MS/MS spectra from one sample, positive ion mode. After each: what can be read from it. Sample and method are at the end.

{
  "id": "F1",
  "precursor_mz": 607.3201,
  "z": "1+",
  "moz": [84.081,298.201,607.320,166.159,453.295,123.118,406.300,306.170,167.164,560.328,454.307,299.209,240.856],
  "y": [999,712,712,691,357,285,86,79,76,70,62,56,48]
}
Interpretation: Low-mass fragments fit 166.159 C11H20N+, 84.081 C5H10N+. Eluted at 263 s.

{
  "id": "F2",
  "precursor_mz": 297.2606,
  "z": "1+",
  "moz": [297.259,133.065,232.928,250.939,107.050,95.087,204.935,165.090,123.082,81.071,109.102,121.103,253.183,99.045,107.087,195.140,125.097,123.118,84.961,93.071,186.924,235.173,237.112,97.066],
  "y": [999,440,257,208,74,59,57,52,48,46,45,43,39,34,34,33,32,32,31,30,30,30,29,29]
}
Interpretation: Low-mass fragments fit 97.066 C6H9O+. Eluted at 263 s.

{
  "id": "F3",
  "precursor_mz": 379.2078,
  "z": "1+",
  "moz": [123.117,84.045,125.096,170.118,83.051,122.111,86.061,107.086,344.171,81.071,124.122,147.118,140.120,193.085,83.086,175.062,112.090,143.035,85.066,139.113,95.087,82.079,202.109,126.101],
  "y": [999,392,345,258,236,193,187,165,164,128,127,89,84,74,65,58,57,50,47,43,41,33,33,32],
  "ann": ["C9H15+","C4H6NO+","C8H13O+","C9H16NO2+","","","","C8H11+","C16H26NO7+ loss of H2O + NH3","","","C11H15+","","","C6H11+","","","C6H7O4+","C5H9O+","C9H15O+","","","",""]
}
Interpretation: Ion formula probably C16H31N2O8+. (p = 0.61). Eluted at 263 s.

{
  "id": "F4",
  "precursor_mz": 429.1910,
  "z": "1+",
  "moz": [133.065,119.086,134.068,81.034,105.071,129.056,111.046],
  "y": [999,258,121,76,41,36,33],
  "ann": ["C9H9O+","C9H11+","","C5H5O+","","",""]
}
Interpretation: Ion formula probably C24H29O7+. (p = 0.88). Eluted at 263 s.

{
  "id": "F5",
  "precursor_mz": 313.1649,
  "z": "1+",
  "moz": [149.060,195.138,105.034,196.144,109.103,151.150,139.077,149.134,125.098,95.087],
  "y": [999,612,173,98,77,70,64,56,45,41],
  "ann": ["C9H9O2+ loss of C7H16O4","C12H19O2+ loss of C4H6O4","C7H5O+","","","","","","","C7H11+"]
}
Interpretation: Ion C16H25O6+, likely [M+H]+ of C16H24O6; structure open. (p = 0.82). Eluted at 264 s.
Structure candidates for C16H24O6 [M+H]+, most likely first: 2-[2-[2-(2-methoxyethoxy)ethoxy]ethoxy]ethyl benzoate, COCCOCCOCCOCCOC(=O)c1ccccc1, p=0.30; other, p=0.70

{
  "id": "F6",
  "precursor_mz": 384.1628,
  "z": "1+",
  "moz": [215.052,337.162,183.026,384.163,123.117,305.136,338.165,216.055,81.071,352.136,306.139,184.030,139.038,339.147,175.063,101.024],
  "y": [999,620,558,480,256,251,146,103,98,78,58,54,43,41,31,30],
  "ann": ["C7H12NaO6+ loss of C9H15NO2","","C6H8NaO5+","C16H27NNaO8+ (precursor)","C9H15+","C15H22NaO5+ loss of CH5NO3","","","C6H9+","","","","","","",""]
}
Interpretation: Ion C16H27NNaO8+, likely [M+Na]+ of C16H27NO8; structure open. (p = 0.73). Eluted at 264 s.

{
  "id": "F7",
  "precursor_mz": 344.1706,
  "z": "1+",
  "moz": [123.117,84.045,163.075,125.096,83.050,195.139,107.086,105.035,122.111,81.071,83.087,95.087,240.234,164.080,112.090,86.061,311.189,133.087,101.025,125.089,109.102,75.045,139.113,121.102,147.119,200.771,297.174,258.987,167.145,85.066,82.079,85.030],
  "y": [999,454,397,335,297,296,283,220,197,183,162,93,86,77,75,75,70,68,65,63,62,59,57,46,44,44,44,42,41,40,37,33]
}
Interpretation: Tentative formulas, best first: C16H26NO7+ 0.59. Under C16H26NO7+: main product ions: 195.139 C12H19O2+, 163.075 C10H11O2+, 133.087 C6H13O3+, 125.096 C8H13O+, 123.117 C9H15+, 121.102 C9H13+, 109.102 C8H13+, 107.086 C8H11+, 101.025 C4H5O3+, 95.087 C7H11+, 83.087 C6H11+, 83.050 C5H7O+, 81.071 C6H9+, 75.045 C3H7O2+. Eluted at 264 s.

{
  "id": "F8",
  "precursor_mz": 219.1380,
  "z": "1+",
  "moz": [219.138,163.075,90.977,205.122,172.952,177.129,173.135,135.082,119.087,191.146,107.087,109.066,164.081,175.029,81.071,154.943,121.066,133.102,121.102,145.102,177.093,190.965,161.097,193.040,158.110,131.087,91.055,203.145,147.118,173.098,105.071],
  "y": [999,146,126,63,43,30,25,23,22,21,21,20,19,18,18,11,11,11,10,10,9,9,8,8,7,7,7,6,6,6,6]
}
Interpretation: Ion formula probably C14H19O2+. A better scan would help confirm this. Eluted at 264 s.

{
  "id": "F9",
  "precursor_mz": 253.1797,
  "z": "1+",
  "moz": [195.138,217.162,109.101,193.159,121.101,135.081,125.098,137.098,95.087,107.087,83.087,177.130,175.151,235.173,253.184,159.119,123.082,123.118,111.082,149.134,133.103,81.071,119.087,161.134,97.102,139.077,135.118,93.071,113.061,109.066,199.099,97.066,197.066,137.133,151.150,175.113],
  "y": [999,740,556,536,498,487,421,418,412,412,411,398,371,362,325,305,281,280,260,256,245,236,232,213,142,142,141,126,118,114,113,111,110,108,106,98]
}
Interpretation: Ion formula C15H25O3+; adduct and structure open. A better scan would help confirm this. Eluted at 266 s.

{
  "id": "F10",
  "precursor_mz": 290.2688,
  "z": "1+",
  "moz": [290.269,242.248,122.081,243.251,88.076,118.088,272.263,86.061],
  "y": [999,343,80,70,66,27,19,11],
  "ann": ["C16H36NO3+ (precursor)","C15H32NO+ loss of CH4O2","C4H12NO3+ loss of C12H24","","C4H10NO+","","",""]
}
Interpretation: Ion C16H36NO3+, likely [M+H]+ of C16H35NO3; structure open. Class: Organonitrogen compounds. (p = 0.81). Eluted at 268 s.
Structure candidates for C16H35NO3 [M+H]+, most likely first: N,N-bis(2-hydroxyethyl)dodecan-1-amine oxide, CCCCCCCCCCCC[N+]([O-])(CCO)CCO, p=0.46; other, p=0.54

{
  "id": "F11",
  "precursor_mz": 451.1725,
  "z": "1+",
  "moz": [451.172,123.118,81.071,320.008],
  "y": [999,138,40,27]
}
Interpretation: Ion formula probably C24H28NaO7+. Another ion of the same compound would help confirm this. Eluted at 268 s.

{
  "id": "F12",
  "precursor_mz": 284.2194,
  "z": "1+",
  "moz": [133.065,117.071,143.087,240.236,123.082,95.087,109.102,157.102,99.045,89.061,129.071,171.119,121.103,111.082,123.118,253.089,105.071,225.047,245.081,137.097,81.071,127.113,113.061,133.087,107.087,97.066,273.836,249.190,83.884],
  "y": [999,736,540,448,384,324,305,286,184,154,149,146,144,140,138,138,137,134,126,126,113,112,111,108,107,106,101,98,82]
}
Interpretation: Low-mass fragments fit 133.087 C6H13O3+. Eluted at 269 s.

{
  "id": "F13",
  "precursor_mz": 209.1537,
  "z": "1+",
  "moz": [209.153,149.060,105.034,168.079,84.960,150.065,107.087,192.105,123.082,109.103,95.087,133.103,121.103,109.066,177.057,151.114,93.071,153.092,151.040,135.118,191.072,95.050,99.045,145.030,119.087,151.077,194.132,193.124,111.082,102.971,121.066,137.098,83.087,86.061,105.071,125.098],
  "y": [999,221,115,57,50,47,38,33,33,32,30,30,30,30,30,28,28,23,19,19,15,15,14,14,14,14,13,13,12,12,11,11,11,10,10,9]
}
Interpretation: Ion formula probably C13H21O2+. A better scan would help confirm this. Eluted at 269 s.

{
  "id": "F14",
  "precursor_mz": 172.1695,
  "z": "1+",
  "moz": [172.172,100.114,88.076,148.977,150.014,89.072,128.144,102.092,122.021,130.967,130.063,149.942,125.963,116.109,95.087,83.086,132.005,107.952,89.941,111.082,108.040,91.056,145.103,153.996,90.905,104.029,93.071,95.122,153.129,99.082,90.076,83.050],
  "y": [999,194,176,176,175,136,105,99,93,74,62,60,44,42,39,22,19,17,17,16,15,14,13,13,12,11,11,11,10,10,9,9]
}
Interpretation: Low-mass fragments fit 128.144 C8H18N+, 102.092 C5H12NO+, 88.076 C4H10NO+, 83.086 C6H11+. Eluted at 270 s.

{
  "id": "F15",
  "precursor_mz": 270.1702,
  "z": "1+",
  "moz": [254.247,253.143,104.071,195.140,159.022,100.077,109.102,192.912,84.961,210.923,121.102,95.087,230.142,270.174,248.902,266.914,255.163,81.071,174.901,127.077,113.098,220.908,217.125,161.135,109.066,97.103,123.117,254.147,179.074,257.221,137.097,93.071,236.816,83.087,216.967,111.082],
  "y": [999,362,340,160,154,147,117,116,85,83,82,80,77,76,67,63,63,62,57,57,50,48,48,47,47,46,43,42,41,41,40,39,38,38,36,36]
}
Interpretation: Ion formula probably C14H24NO4+. Much of the strong signal is not assigned to this ion. Eluted at 270 s.

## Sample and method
Sample origin: Homo sapiens
MS platform: Q Exactive
Preparation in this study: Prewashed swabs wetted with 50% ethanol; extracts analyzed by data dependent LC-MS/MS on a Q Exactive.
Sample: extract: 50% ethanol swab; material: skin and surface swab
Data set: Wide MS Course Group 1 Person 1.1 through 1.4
